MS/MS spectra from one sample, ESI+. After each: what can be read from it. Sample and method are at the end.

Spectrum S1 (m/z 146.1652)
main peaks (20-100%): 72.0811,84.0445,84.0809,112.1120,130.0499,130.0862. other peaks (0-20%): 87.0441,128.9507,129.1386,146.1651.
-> Ion formula C7H20N3+; adduct and structure open. Some main peaks are unassigned, so the spectrum may be mixed. Observed at 0.2 min.

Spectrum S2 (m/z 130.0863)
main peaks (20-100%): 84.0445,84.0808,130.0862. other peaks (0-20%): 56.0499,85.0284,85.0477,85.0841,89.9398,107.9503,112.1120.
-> Tentatively Pipecolic acid, O=C(O)C1CCCCN1 (C6H11NO2, [M+H]+). Class: Carboxylic acids and derivatives. Observed at 0.2 min.
Structure candidates for C6H11NO2 [M+H]+, most likely first: Pipecolic acid, O=C(O)C1CCCCN1 0.69; none of these 0.31
Annotated peaks: 84.0445: C4H6NO+; 84.0808: C5H10N+; 85.0284: C4H5O2+; 130.0862: C6H12NO2+ precursor

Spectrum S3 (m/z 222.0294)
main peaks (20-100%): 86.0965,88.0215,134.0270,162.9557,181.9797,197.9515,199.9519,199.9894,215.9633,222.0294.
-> Ion formula C5H14KNO4P+; adduct and structure open. Another ion of the same compound would help confirm this. Some main peaks are unassigned, so the spectrum may be mixed. Observed at 0.3 min.

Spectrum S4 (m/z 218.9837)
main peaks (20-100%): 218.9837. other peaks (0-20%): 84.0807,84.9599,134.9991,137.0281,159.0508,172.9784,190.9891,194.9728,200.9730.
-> Ion formula probably C7H4N2NaO3S+. This scan alone may not settle the call. Observed at 0.2 min.
Annotated peaks: 134.9991: C4H4N2NaS+; 190.9891: C6H4N2NaO2S+; 218.9837: C7H4N2NaO3S+ precursor

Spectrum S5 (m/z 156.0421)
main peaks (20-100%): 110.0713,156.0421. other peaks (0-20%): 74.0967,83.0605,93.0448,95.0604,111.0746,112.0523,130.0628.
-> Reads as inorganic or metal-containing ion. This scan alone may not settle the call. Observed at 0.2 min.

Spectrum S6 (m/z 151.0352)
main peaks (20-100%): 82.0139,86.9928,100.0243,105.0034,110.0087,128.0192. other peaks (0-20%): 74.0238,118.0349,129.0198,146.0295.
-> Likely magnesium adduct ion: MgC5H7N2O2+. Observed at 0.2 min.

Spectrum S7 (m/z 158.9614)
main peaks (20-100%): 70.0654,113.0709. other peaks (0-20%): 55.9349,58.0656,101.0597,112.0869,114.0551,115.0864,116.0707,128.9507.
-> Likely iron adduct ion: FeC3H5NO3+. This scan alone may not settle the call. Observed at 0.2 min.

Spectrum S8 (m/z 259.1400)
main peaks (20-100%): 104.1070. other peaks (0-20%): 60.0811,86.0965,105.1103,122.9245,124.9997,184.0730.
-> Ion formula probably C10H19N4O4+. Another ion of the same compound would help confirm this. Observed at 0.2 min.
Annotated peaks: 86.0965: C5H12N+; 104.1070: C5H14NO+

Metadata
Organism: Mus musculus
Mass spectrometer: Q Exactive
Preparation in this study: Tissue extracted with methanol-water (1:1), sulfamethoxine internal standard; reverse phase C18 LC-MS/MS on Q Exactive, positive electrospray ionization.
Extract: methanol-water (1:1)
Method: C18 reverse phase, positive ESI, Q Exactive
Sex: female
Project: ABX 3D Mouse Plates 17-21
